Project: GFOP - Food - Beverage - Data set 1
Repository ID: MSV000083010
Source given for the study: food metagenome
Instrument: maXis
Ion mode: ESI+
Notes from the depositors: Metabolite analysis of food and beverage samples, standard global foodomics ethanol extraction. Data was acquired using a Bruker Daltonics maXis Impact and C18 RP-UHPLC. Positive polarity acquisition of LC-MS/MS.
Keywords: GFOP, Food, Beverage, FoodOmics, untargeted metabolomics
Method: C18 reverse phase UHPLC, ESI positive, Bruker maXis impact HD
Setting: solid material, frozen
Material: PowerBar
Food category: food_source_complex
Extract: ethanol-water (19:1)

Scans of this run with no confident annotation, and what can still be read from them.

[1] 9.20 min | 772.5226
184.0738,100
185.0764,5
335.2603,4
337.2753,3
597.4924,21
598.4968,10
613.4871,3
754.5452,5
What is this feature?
Likely formula C41H74NO10P ([M+H]+, ion C41H75NO10P+). Estimated probability 0.74.

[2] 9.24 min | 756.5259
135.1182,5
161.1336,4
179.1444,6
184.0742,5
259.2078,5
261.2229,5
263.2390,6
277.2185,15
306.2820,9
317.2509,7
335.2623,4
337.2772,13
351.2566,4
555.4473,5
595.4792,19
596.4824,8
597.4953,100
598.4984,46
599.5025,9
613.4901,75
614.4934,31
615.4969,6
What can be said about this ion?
Likely the lipid PE 36:4;O (C41H74NO9P, [M+H]+). Estimated probability 0.76.
Fragment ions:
- 135.1182: C10H15+
- 179.1444: C12H19O+
- 259.2078: C18H27O+
- 261.2229: C18H29O+
- 263.2390: C18H31O+
- 277.2185: C18H29O2+
- 306.2820: C20H36NO+
- 597.4953: C36H70O4P+

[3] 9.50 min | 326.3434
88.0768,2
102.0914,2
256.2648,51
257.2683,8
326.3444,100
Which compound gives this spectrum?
Likely formula C21H43NO ([M+H]+, ion C21H44NO+). Estimated probability 1.00.
Ranked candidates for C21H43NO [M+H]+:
- 0.16 amylamine-C16:0, CCCCCCCCCCCCCCCC(=O)NCCCCC
- 0.10 N-(3-methylbutyl)hexadecanamide, CCCCCCCCCCCCCCCC(=O)NCCC(C)C
- 0.06 CCCCCCCCCCCCCCCC(=O)NCC(C)CC (in silico)
- 0.68 something else
Fragment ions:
- 88.0768: C4H10NO+
- 102.0914: C5H12NO+
- 256.2648: C16H34NO+ loss of C5H10
- 326.3444: precursor

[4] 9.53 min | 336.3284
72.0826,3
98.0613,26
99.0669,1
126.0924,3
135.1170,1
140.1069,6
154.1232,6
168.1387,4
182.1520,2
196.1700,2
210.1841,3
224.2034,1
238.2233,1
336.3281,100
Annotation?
A weak lead: FA 18:1 amide of pyrrolidine, C22H41NO, [M+H]+. Estimated probability 0.55.
Fragment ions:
- 98.0613: C5H8NO+
- 126.0924: C7H12NO+
- 135.1170: C10H15+
- 140.1069: C8H14NO+
- 154.1232: C9H16NO+
- 168.1387: C10H18NO+
- 182.1520: C11H20NO+
- 196.1700: C12H22NO+
- 210.1841: C13H24NO+
- 336.3281: precursor

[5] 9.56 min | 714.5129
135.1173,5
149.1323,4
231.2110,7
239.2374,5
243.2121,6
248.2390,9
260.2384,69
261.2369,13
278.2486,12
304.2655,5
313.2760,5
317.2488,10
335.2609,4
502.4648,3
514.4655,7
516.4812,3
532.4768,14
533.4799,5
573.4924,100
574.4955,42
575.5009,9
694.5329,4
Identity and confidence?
Likely formula C39H72NO8P ([M+H]+, ion C39H73NO8P+). Likely class: Glycerophospholipids. Estimated probability 0.80.
Fragment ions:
- 135.1173: C10H15+
- 231.2110: C17H27+
- 239.2374: C16H31O+
- 243.2121: C18H27+
- 248.2390: C17H30N+
- 260.2384: C18H30N+
- 278.2486: C18H32NO+
- 304.2655: C20H34NO+
- 317.2488: C21H33O2+
- 573.4924: C37H65O4+

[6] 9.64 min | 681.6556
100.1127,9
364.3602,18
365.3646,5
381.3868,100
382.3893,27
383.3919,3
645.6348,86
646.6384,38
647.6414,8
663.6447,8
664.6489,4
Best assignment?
Tentatively CCCCCCC(O)CCCCCCCCCCC(=O)NCCCCCCNC(=O)CCCCCCCCCCC(O)CCCCCC or a related isomer (C42H84N2O4, [M+H]+). Likely class: Fatty Acyls. Estimated probability 0.51.
Ranked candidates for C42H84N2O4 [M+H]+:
- 0.51 CCCCCCC(O)CCCCCCCCCCC(=O)NCCCCCCNC(=O)CCCCCCCCCCC(O)CCCCCC
- 0.04 CCCCCCCCC(O)CCCCCCCCC(=O)NCCCCCCNC(=O)CCCCCCCCC(O)CCCCCCCC
- 0.45 something else
Fragment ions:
- 100.1127: C6H14N+
- 364.3602: C24H46NO+
- 381.3868: C24H49N2O+
- 645.6348: C42H81N2O2+ loss of 2 H2O
- 663.6447: C42H83N2O3+ loss of H2O

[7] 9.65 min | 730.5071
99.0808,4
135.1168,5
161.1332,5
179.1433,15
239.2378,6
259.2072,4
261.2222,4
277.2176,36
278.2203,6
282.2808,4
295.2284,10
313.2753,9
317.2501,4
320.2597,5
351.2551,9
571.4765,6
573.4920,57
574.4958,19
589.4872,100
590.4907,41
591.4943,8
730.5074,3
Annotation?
A weak lead: PE 34:3;O, C39H72NO9P, [M+H]+. A better scan would help confirm this. Estimated probability 0.67.
Fragment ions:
- 135.1168: C10H15+
- 161.1332: C12H17+
- 179.1433: C12H19O+
- 239.2378: C16H31O+
- 259.2072: C18H27O+
- 277.2176: C18H29O2+
- 282.2808: C18H36NO+
- 317.2501: C21H33O2+
- 320.2597: C20H34NO2+
- 571.4765: C37H63O4+
- 573.4920: C37H65O4+
- 589.4872: C37H65O5+

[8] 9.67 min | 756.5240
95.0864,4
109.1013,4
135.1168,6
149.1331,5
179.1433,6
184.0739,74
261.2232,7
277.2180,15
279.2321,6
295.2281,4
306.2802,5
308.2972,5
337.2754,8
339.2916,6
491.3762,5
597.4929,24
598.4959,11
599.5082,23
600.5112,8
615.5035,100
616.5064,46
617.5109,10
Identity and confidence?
Composition C41H75NO9P+; not identified further. Likely class: Glycerophospholipids. Estimated probability 1.00.
Fragment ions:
- 109.1013: C8H13+
- 135.1168: C10H15+
- 149.1331: C11H17+
- 179.1433: C12H19O+
- 261.2232: C18H29O+
- 277.2180: C18H29O2+
- 279.2321: C18H31O2+
- 295.2281: C18H31O3+
- 306.2802: C20H36NO+
- 308.2972: C20H38NO+
- 491.3762: C30H51O5+
